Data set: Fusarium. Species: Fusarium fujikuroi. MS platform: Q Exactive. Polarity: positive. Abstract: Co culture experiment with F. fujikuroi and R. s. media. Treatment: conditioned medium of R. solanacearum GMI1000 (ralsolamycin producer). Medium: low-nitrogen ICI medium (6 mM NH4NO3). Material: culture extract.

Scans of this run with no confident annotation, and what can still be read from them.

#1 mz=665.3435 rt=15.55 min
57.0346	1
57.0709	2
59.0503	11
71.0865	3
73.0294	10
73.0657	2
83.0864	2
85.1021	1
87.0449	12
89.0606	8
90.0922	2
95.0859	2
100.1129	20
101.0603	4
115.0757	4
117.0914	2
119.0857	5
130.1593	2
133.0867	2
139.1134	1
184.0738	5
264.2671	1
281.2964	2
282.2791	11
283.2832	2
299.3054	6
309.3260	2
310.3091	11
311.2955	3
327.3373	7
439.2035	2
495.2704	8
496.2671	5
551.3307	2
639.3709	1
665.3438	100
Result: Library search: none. No formula scored well. Small ions: 133.0867 C6H13O3+, 130.1593 C8H20N+, 119.0857 C9H11+, 101.0603 C5H9O2+, 100.1129 C6H14N+, 95.0859 C7H11+, 90.0922 C4H12NO+, 89.0606 C4H9O2+, 87.0449 C4H7O2+, 85.1021 C6H13+, 83.0864 C6H11+, 73.0657 C4H9O+, 73.0294 C3H5O2+, 71.0865 C5H11+, 57.0709 C4H9+. Commonly read as 89.0606 (polyethylene glycol unit), though other structures fit.

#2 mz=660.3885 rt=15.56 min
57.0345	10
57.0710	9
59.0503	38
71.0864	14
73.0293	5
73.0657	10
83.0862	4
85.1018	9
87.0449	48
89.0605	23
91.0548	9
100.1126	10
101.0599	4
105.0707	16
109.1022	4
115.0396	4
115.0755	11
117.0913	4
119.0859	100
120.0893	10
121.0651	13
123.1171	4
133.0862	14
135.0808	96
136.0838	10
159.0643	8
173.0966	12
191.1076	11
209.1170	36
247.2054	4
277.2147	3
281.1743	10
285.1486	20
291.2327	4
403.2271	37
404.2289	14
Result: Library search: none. No formula scored well. Small ions: 119.0859 C9H11+, 105.0707 C8H9+, 100.1126 C6H14N+, 91.0548 C7H7+, 89.0605 C4H9O2+, 87.0449 C4H7O2+, 85.1018 C6H13+, 73.0657 C4H9O+, 71.0864 C5H11+, 57.0345 C3H5O+. Commonly read as 89.0605 (polyethylene glycol unit), though other structures fit.

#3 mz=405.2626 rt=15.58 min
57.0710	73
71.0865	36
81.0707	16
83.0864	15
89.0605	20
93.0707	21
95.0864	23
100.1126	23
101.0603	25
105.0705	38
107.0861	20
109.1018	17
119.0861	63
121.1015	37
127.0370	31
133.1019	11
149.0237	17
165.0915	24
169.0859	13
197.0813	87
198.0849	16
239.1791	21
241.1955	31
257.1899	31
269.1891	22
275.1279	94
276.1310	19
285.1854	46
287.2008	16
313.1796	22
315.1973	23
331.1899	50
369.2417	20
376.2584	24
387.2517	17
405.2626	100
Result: Tentative composition C24H37O5+.
Assigned peaks: 57.0710 C4H9+; 71.0865 C5H11+; 81.0707 C6H9+; 83.0864 C6H11+; 93.0707 C7H9+; 95.0864 C7H11+; 101.0603 C5H9O2+; 105.0705 C8H9+; 107.0861 C8H11+; 109.1018 C8H13+; 119.0861 C9H11+; 121.1015 C9H13+; 133.1019 C10H13+; 149.0237 C8H5O3+; 165.0915 C10H13O2+; 169.0859 C9H13O3+; 197.0813 C10H13O4+; 239.1791 C18H23+; 241.1955 C18H25+; 257.1899 C18H25O+; 275.1279 C16H19O4+; 285.1854 C19H25O2+; 287.2008 C19H27O2+; 315.1973 C20H27O3+; 331.1899 C20H27O4+; 369.2417 C24H33O3+; 405.2626 C24H37O5+ (precursor)

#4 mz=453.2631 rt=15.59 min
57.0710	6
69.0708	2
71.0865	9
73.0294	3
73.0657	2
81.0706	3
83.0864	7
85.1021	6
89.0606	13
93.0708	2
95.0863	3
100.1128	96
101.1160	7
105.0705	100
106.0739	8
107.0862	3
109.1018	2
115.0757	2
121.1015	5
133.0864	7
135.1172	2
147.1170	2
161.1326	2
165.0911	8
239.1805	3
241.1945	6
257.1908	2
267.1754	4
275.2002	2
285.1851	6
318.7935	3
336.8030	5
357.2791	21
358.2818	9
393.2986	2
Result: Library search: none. No formula scored well. Small ions: 133.0864 C6H13O3+, 121.1015 C9H13+, 105.0705 C8H9+, 100.1128 C6H14N+, 89.0606 C4H9O2+, 85.1021 C6H13+, 83.0864 C6H11+, 71.0865 C5H11+.

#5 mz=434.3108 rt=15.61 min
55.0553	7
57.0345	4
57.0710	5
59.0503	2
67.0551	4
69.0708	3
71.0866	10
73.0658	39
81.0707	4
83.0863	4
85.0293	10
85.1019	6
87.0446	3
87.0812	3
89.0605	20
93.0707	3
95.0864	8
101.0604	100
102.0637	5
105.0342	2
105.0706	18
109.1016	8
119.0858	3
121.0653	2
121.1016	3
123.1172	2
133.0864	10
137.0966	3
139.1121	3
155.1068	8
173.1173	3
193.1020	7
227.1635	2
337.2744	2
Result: Tentative composition C22H44NO7+.
Assigned peaks: 55.0553 C4H7+; 57.0710 C4H9+; 71.0866 C5H11+; 73.0658 C4H9O+; 85.0293 C4H5O2+; 85.1019 C6H13+; 89.0605 C4H9O2+; 95.0864 C7H11+; 101.0604 C5H9O2+; 105.0706 C8H9+; 109.1016 C8H13+; 133.0864 C6H13O3+; 155.1068 C9H15O2+; 193.1020 C15H13+

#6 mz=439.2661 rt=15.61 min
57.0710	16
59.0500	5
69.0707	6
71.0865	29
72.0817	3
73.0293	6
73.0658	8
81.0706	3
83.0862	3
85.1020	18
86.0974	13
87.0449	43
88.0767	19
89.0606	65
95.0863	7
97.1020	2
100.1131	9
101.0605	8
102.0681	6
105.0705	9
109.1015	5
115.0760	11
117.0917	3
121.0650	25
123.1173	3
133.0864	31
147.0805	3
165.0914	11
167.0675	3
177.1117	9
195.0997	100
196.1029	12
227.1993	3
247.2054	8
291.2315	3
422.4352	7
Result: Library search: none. No formula scored well. Small ions: 133.0864 C6H13O3+, 115.0760 C6H11O2+, 109.1015 C8H13+, 105.0705 C8H9+, 101.0605 C5H9O2+, 100.1131 C6H14N+, 95.0863 C7H11+, 89.0606 C4H9O2+, 88.0767 C4H10NO+, 87.0449 C4H7O2+, 86.0974 C5H12N+, 85.1020 C6H13+, 73.0658 C4H9O+, 73.0293 C3H5O2+, 71.0865 C5H11+, 69.0707 C5H9+, 59.0500 C3H7O+. Commonly read as 133.0864 (polyethylene glycol unit), 89.0606 (polyethylene glycol unit), though other structures fit.

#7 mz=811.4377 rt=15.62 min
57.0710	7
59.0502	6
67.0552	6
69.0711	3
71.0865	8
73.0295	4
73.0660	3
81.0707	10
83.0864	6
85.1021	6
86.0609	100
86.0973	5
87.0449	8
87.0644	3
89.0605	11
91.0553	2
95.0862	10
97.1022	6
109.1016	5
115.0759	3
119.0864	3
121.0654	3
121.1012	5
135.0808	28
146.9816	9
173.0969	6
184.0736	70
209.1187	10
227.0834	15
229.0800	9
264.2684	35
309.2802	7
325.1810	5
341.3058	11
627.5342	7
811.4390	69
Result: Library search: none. No formula scored well. Small ions: 97.1022 C7H13+, 95.0862 C7H11+, 89.0605 C4H9O2+, 87.0449 C4H7O2+, 86.0973 C5H12N+, 86.0609 C4H8NO+, 85.1021 C6H13+, 83.0864 C6H11+, 81.0707 C6H9+, 71.0865 C5H11+, 67.0552 C5H7+, 59.0502 C3H7O+.

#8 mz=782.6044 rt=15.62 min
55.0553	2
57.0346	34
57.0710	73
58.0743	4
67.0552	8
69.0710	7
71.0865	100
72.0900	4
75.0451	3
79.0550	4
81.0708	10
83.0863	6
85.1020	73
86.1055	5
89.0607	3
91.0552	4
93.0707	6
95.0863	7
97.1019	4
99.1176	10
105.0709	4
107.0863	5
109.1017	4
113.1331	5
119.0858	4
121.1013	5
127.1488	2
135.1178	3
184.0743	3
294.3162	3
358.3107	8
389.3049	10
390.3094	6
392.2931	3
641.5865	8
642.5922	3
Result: Tentative composition C45H85NO7P+.
Assigned peaks: 57.0346 C3H5O+; 57.0710 C4H9+; 67.0552 C5H7+; 69.0710 C5H9+; 71.0865 C5H11+; 79.0550 C6H7+; 81.0708 C6H9+; 83.0863 C6H11+; 85.1020 C6H13+; 93.0707 C7H9+; 95.0863 C7H11+; 99.1176 C7H15+; 107.0863 C8H11+; 113.1331 C8H17+; 121.1013 C9H13+; 358.3107 C24H40NO+; 389.3049 C25H41O3+; 641.5865 C43H77O3+

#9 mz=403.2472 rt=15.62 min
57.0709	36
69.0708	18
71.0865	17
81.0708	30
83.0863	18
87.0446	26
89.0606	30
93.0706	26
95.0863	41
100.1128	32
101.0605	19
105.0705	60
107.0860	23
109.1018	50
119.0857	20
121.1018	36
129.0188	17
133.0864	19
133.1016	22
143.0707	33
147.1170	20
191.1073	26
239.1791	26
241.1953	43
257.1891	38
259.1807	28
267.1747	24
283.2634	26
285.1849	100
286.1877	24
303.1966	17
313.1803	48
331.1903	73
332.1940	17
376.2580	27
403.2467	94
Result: Tentative composition C24H35O5+.
Candidates for C24H34O5 [M+H]+, with the chance of each: 0.12 CC(C)COC(=O)OC1CCC2(C)C(=CC(=O)C3C4CCC(=O)C4(C)CCC32)C1; 0.05 CC=C(C)C(=O)OC1C(O)CC2(C)C3CCC(=CC(=O)O)CC3=CCC2C1(C)C; 0.83 something else
Assigned peaks: 57.0709 C4H9+; 69.0708 C5H9+; 71.0865 C5H11+; 81.0708 C6H9+; 83.0863 C6H11+; 87.0446 C4H7O2+; 93.0706 C7H9+; 95.0863 C7H11+; 101.0605 C5H9O2+; 105.0705 C8H9+; 107.0860 C8H11+; 109.1018 C8H13+; 119.0857 C9H11+; 121.1018 C9H13+; 129.0188 C5H5O4+; 133.1016 C10H13+; 143.0707 C7H11O3+; 147.1170 C11H15+; 191.1073 C12H15O2+; 239.1791 C18H23+; 241.1953 C18H25+; 267.1747 C19H23O+; 285.1849 C19H25O2+; 303.1966 C19H27O3+; 313.1803 C20H25O3+; 331.1903 C20H27O4+; 403.2467 C24H35O5+ (precursor)

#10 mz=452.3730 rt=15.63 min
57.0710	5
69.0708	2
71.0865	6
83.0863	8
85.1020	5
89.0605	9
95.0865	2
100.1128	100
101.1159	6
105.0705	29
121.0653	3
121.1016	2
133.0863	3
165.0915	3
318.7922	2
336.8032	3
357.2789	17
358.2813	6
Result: Tentative composition C27H50NO4+.
Assigned peaks: 57.0710 C4H9+; 71.0865 C5H11+; 83.0863 C6H11+; 85.1020 C6H13+; 105.0705 C8H9+; 357.2789 C24H37O2+

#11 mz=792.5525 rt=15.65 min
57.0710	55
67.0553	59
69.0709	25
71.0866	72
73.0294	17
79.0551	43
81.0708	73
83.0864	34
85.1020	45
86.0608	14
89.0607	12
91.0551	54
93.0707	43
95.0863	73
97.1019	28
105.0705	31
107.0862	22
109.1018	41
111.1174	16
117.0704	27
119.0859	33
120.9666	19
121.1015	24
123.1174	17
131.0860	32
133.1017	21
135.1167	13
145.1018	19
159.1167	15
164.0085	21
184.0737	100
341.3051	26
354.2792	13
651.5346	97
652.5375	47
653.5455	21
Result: Tentative composition C45H79NO8P+.
Assigned peaks: 57.0710 C4H9+; 67.0553 C5H7+; 69.0709 C5H9+; 71.0866 C5H11+; 73.0294 C3H5O2+; 79.0551 C6H7+; 81.0708 C6H9+; 83.0864 C6H11+; 85.1020 C6H13+; 86.0608 C4H8NO+; 91.0551 C7H7+; 93.0707 C7H9+; 95.0863 C7H11+; 97.1019 C7H13+; 105.0705 C8H9+; 107.0862 C8H11+; 109.1018 C8H13+; 111.1174 C8H15+; 117.0704 C9H9+; 119.0859 C9H11+; 121.1015 C9H13+; 123.1174 C9H15+; 131.0860 C10H11+; 133.1017 C10H13+; 135.1167 C10H15+; 145.1018 C11H13+; 159.1167 C12H15+; 184.0737 C5H15NO4P+; 341.3051 C21H41O3+

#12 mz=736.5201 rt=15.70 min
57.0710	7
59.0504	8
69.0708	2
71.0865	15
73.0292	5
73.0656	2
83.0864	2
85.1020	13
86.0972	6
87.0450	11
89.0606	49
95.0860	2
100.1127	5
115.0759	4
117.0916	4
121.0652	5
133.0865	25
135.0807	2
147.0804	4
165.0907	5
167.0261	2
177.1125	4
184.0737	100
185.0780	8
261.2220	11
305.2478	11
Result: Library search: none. No formula scored well. Small ions: 133.0865 C6H13O3+, 89.0606 C4H9O2+, 87.0450 C4H7O2+, 86.0972 C5H12N+, 85.1020 C6H13+, 71.0865 C5H11+. Commonly read as 133.0865 (polyethylene glycol unit), 89.0606 (polyethylene glycol unit), though other structures fit.

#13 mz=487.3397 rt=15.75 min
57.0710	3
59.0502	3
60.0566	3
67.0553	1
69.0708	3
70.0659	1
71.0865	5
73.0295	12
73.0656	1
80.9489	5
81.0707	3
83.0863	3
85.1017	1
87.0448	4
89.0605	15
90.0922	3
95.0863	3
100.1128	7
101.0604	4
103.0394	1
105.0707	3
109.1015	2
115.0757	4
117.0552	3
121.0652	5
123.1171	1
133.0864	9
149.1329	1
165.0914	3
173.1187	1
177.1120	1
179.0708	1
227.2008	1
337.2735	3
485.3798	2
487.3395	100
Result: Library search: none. No formula scored well. Small ions: 149.1329 C11H17+, 133.0864 C6H13O3+, 123.1171 C9H15+, 117.0552 C5H9O3+, 109.1015 C8H13+, 105.0707 C8H9+, 103.0394 C4H7O3+, 101.0604 C5H9O2+, 100.1128 C6H14N+, 95.0863 C7H11+, 90.0922 C4H12NO+, 89.0605 C4H9O2+, 87.0448 C4H7O2+, 85.1017 C6H13+, 83.0863 C6H11+, 81.0707 C6H9+, 73.0656 C4H9O+, 73.0295 C3H5O2+, 71.0865 C5H11+, 70.0659 C4H8N+, 69.0708 C5H9+, 67.0553 C5H7+, 59.0502 C3H7O+. Commonly read as 133.0864 (polyethylene glycol unit), 89.0605 (polyethylene glycol unit), though other structures fit.

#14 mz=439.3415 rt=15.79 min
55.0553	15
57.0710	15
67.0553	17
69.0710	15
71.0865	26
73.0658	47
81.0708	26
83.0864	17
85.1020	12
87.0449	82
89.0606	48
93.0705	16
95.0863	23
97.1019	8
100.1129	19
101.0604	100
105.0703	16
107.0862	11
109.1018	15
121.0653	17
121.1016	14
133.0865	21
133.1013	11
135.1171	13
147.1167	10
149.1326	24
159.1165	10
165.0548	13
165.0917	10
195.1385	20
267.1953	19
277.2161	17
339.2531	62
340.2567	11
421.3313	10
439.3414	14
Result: Tentative composition C26H47O5+.
Assigned peaks: 55.0553 C4H7+; 57.0710 C4H9+; 67.0553 C5H7+; 69.0710 C5H9+; 71.0865 C5H11+; 73.0658 C4H9O+; 81.0708 C6H9+; 83.0864 C6H11+; 85.1020 C6H13+; 87.0449 C4H7O2+; 93.0705 C7H9+; 95.0863 C7H11+; 97.1019 C7H13+; 101.0604 C5H9O2+; 105.0703 C8H9+; 107.0862 C8H11+; 109.1018 C8H13+; 121.1016 C9H13+; 133.1013 C10H13+; 135.1171 C10H15+; 147.1167 C11H15+; 149.1326 C11H17+; 159.1165 C12H15+; 165.0548 C9H9O3+; 165.0917 C10H13O2+; 195.1385 C12H19O2+; 267.1953 C16H27O3+; 277.2161 C18H29O2+; 339.2531 C20H35O4+; 421.3313 C26H45O4+; 439.3414 C26H47O5+ (precursor)

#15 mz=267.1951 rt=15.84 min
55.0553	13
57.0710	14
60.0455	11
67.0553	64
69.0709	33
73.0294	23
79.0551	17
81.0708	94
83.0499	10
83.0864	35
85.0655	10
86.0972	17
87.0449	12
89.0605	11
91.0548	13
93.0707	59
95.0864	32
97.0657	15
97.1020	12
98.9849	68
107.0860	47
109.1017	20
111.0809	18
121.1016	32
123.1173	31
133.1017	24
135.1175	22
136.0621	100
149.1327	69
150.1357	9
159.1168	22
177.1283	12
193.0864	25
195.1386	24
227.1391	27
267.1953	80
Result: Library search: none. No formula scored well. Small ions: 149.1327 C11H17+, 135.1175 C10H15+, 133.1017 C10H13+, 123.1173 C9H15+, 121.1016 C9H13+, 111.0809 C7H11O+, 109.1017 C8H13+, 107.0860 C8H11+, 97.1020 C7H13+, 97.0657 C6H9O+, 95.0864 C7H11+, 93.0707 C7H9+, 91.0548 C7H7+, 89.0605 C4H9O2+, 87.0449 C4H7O2+, 86.0972 C5H12N+, 85.0655 C5H9O+, 83.0864 C6H11+, 83.0499 C5H7O+, 81.0708 C6H9+, 79.0551 C6H7+, 73.0294 C3H5O2+, 69.0709 C5H9+, 67.0553 C5H7+. Commonly read as 86.0972 (leucine or isoleucine immonium), though other structures fit.

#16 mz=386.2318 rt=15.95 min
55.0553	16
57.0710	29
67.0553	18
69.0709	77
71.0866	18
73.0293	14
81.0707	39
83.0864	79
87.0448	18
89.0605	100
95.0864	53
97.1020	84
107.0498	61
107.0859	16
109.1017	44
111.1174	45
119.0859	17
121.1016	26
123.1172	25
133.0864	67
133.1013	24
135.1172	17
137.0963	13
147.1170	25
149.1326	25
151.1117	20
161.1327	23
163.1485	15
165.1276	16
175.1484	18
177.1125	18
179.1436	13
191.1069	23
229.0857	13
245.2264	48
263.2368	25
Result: Ion C23H32NO4+, likely [M+NH4]+ of C23H28O4; structure open.
Candidates for C23H28O4 [M+NH4]+, with the chance of each: 0.10 CC(C)(C)c1cc(C=O)cc(Cc2cc(C=O)cc(C(C)(C)C)c2O)c1O; 0.05 CC(C)(C)c1cc(Cc2cc(C=O)c(O)c(C(C)(C)C)c2)cc(C=O)c1O; 0.85 something else
Assigned peaks: 55.0553 C4H7+; 57.0710 C4H9+; 67.0553 C5H7+; 69.0709 C5H9+; 71.0866 C5H11+; 73.0293 C3H5O2+; 81.0707 C6H9+; 83.0864 C6H11+; 87.0448 C4H7O2+; 95.0864 C7H11+; 97.1020 C7H13+; 107.0498 C7H7O+; 107.0859 C8H11+; 109.1017 C8H13+; 111.1174 C8H15+; 119.0859 C9H11+; 121.1016 C9H13+; 123.1172 C9H15+; 133.1013 C10H13+; 135.1172 C10H15+; 137.0963 C9H13O+; 147.1170 C11H15+; 149.1326 C11H17+; 151.1117 C10H15O+; 161.1327 C12H17+; 163.1485 C12H19+; 165.1276 C11H17O+; 175.1484 C13H19+; 179.1436 C12H19O+; 191.1069 C12H15O2+; 229.0857 C14H13O3+; 245.2264 C18H29+
